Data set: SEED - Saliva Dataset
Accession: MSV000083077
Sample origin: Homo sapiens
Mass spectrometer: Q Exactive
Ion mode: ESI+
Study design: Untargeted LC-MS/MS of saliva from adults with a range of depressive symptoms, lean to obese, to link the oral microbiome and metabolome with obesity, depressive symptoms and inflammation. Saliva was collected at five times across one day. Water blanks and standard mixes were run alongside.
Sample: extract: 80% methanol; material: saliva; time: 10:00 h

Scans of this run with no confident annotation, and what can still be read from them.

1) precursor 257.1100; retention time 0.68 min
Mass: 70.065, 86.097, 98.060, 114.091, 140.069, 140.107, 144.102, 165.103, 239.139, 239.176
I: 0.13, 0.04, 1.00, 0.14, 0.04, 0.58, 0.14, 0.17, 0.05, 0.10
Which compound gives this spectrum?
Fragments with one fitting formula: 144.102 C7H14NO2+, 114.091 C6H12NO+, 98.060 C5H8NO+, 70.065 C4H8N+.

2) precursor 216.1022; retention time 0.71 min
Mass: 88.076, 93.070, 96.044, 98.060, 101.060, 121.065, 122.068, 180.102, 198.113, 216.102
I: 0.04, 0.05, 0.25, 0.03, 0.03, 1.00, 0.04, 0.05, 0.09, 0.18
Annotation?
Best ion formula, uncertain: C13H14NO2+.
Annotated peaks: 216.102 C13H14NO2+ (precursor); 121.065 C8H9O+; 96.044 C5H6NO+; 93.070 C7H9+

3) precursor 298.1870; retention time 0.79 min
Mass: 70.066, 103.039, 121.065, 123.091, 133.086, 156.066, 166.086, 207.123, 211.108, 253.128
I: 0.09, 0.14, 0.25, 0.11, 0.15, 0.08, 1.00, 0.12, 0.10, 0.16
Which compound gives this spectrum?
Tentative formulas, best first: C12H28NO7+ (71% of fragment height). Losses from the precursor: C2H7N to 253.128, C3H9NO2 to 207.123. Fragments with one fitting formula: 133.086 C6H13O3+, 123.091 C7H11N2+, 121.065 C8H9O+, 70.066 C4H8N+. Possible markers: 133.086 (polyethylene glycol unit).

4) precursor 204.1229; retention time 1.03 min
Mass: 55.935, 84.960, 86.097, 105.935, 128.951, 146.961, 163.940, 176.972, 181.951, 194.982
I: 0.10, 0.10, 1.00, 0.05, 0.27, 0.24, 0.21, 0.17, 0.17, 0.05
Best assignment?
Best ion formula, uncertain: C9H18NO4+. Some main peaks are unassigned, so the spectrum may be mixed.

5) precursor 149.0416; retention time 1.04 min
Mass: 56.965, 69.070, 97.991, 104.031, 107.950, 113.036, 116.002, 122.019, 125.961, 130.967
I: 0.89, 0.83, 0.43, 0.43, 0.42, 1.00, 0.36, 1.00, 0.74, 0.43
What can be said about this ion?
Unassigned.

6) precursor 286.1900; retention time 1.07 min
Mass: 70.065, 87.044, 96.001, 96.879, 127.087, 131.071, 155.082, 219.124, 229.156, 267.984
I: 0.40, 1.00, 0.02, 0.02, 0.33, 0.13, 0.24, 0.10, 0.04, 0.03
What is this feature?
Fragments with one fitting formula: 127.087 C6H11N2O+, 70.065 C4H8N+. Possible markers: 70.065 (proline immonium).

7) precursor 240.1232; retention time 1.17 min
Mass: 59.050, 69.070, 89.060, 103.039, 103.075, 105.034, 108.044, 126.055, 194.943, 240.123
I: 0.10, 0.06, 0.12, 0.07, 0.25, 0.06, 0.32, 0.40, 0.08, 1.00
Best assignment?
Best ion formula, uncertain: C12H18NO4+.
Annotated peaks: 240.123 C12H18NO4+ (precursor); 126.055 C6H8NO2+; 108.044 C6H6NO+; 105.034 C7H5O+; 103.075 C5H11O2+; 103.039 C4H7O3+; 89.060 C4H9O2+; 69.070 C5H9+; 59.050 C3H7O+

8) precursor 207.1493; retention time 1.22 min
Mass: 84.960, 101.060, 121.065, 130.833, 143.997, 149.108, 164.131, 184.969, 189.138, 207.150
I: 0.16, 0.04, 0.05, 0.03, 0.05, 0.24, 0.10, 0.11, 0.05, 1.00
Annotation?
Likely formula C12H18N2O ([M+H]+, ion C12H19N2O+).
Annotated peaks: 207.150 C12H19N2O+ (precursor); 189.138 C12H17N2+; 164.131 C10H16N2+•; 149.108 C9H13N2+; 121.065 C8H9O+

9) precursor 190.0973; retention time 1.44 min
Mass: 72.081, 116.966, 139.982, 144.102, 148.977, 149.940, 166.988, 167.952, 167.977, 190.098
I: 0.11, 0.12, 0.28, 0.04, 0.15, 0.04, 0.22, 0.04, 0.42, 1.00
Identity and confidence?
Fragments with one fitting formula: 72.081 C4H10N+.

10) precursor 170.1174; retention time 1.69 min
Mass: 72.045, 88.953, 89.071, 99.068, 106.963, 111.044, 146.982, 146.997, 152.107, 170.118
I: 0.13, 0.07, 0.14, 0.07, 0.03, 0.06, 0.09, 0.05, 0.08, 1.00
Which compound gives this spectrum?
Best ion formula, uncertain: C9H16NO2+.
Annotated peaks: 170.118 C9H16NO2+ (precursor); 152.107 C9H14NO+; 111.044 C6H7O2+; 72.045 C3H6NO+

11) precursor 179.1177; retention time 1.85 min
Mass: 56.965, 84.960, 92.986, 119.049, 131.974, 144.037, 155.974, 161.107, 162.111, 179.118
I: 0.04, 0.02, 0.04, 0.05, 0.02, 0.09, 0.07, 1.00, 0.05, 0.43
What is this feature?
Best ion formula, uncertain: C10H15N2O+.
Annotated peaks: 179.118 C10H15N2O+ (precursor); 161.107 C10H13N2+; 119.049 C8H7O+

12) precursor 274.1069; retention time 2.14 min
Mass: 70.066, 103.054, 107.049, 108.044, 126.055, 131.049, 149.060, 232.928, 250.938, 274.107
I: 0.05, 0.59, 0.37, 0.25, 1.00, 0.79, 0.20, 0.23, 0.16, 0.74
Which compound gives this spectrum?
Best ion formula, uncertain: C15H16NO4+. This scan alone may not settle the call.
Possible structures for C15H15NO4 [M+H]+ (probability): Cc1cc(O)cc(=O)n1C(Cc1ccccc1)C(=O)O: 0.15; Cc1c(O)c(=O)ccn1C(Cc1ccccc1)C(=O)O: 0.13; other: 0.72
Annotated peaks: 274.107 C15H16NO4+ (precursor); 149.060 C9H9O2+; 131.049 C9H7O+; 126.055 C6H8NO2+; 108.044 C6H6NO+; 107.049 C7H7O+; 103.054 C8H7+; 70.066 C4H8N+

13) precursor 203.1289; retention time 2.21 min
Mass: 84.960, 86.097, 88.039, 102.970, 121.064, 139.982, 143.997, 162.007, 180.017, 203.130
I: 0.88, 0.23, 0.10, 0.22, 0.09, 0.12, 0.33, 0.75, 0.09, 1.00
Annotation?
No annotation.

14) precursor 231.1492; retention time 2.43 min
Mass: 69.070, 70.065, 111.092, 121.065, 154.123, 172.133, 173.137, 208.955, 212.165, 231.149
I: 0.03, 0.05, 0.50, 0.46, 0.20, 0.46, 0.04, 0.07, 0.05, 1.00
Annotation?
Likely formula C14H18N2O ([M+H]+, ion C14H19N2O+).
Annotated peaks: 231.149 C14H19N2O+ (precursor); 154.123 C9H16NO+; 121.065 C8H9O+; 111.092 C6H11N2+; 70.065 C4H8N+; 69.070 C5H9+

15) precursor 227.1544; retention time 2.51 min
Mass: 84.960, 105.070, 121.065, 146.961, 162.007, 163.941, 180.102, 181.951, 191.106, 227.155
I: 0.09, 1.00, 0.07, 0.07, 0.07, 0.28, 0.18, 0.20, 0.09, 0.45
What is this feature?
Best ion formula, uncertain: C15H19N2+.
Possible structures (probability): 4-(dimethylamino)-1-[(3-methylphenyl)methyl]pyridin-1-ium, Cc1cccc(C[n+]2ccc(N(C)C)cc2)c1 as [M]+: 0.30; 1,3-diphenylpropane-1,3-diamine, NC(CC(N)c1ccccc1)c1ccccc1 as [M+H]+: 0.07; Cc1ccccc1C[n+]1ccc(N(C)C)cc1 as [M]+: 0.04; other: 0.59
Annotated peaks: 227.155 C15H19N2+ (precursor); 105.070 C8H9+

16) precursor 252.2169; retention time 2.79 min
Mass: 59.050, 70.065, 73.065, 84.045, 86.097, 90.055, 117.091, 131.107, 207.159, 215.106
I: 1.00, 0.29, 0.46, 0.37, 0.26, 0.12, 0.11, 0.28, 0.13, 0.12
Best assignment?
Losses from the precursor: C2H7N to 207.159.

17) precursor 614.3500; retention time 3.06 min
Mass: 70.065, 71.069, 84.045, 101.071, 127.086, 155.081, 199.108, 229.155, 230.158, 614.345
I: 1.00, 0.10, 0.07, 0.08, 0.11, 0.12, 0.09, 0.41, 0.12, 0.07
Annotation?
Fragments with one fitting formula: 155.081 C7H11N2O2+, 127.086 C6H11N2O+, 101.071 C4H9N2O+, 84.045 C4H6NO+, 70.065 C4H8N+. Possible markers: 70.065 (proline immonium).

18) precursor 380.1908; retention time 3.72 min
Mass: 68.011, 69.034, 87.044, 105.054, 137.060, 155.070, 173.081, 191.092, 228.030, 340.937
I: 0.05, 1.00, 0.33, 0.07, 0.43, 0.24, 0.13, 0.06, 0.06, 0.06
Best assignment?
[M+NH4]+ of C16H26O9, probably CC(O)CC(=O)OC(C)CC(=O)OC(C)CC(=O)OC(C)CC(=O)O. Likely class: Carboxylic acids and derivatives.
Possible structures for C16H26O9 [M+NH4]+ (probability): CC(O)CC(=O)OC(C)CC(=O)OC(C)CC(=O)OC(C)CC(=O)O: 0.76; other: 0.24
Annotated peaks: 191.092 C8H15O5+; 173.081 C8H13O4+; 155.070 C8H11O3+; 137.060 C8H9O2+; 105.054 C4H9O3+; 87.044 C4H7O2+; 69.034 C4H5O+

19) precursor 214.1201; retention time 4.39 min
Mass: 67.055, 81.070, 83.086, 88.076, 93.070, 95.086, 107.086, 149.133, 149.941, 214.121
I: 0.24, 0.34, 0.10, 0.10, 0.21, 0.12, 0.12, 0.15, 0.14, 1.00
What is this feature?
Likely formula C12H17NO ([M+Na]+, ion C12H17NNaO+). This ion alone may not settle the call.
Annotated peaks: 214.121 C12H17NNaO+ (precursor); 149.133 C11H17+; 107.086 C8H11+; 95.086 C7H11+; 93.070 C7H9+; 88.076 C4H10NO+; 83.086 C6H11+; 81.070 C6H9+; 67.055 C5H7+

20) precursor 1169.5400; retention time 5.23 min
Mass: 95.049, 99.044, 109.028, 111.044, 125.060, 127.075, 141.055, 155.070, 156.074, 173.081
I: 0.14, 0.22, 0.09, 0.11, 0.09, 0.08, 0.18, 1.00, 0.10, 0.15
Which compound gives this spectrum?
Fragments with one fitting formula: 155.070 C8H11O3+, 141.055 C7H9O3+, 127.075 C7H11O2+, 125.060 C7H9O2+, 111.044 C6H7O2+, 109.028 C6H5O2+, 99.044 C5H7O2+, 95.049 C6H7O+.

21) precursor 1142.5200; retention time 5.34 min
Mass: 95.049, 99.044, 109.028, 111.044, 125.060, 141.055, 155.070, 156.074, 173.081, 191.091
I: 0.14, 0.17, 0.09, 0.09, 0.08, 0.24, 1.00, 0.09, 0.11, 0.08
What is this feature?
Fragments with one fitting formula: 155.070 C8H11O3+, 141.055 C7H9O3+, 125.060 C7H9O2+, 111.044 C6H7O2+, 109.028 C6H5O2+, 99.044 C5H7O2+, 95.049 C6H7O+.

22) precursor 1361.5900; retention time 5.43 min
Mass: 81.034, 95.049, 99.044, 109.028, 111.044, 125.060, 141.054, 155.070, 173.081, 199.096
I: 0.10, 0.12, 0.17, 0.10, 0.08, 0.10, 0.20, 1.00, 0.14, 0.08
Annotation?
Fragments with one fitting formula: 173.081 C8H13O4+, 155.070 C8H11O3+, 141.054 C7H9O3+, 125.060 C7H9O2+, 111.044 C6H7O2+, 109.028 C6H5O2+, 99.044 C5H7O2+, 95.049 C6H7O+, 81.034 C5H5O+.

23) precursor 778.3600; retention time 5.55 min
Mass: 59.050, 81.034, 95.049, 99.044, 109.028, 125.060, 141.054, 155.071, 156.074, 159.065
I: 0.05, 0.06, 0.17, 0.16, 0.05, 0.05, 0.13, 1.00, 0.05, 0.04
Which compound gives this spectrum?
Fragments with one fitting formula: 155.071 C8H11O3+, 141.054 C7H9O3+, 109.028 C6H5O2+, 99.044 C5H7O2+, 95.049 C6H7O+, 81.034 C5H5O+.

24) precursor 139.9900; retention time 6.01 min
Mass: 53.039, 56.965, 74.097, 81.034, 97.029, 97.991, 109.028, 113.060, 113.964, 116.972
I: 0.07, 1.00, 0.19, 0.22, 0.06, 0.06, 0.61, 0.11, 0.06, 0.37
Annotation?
Unknown.

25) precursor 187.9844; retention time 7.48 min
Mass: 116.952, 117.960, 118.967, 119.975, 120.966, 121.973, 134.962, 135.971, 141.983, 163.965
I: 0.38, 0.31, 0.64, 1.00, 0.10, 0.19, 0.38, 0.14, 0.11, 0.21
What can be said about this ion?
Reads as inorganic or metal-containing ion.
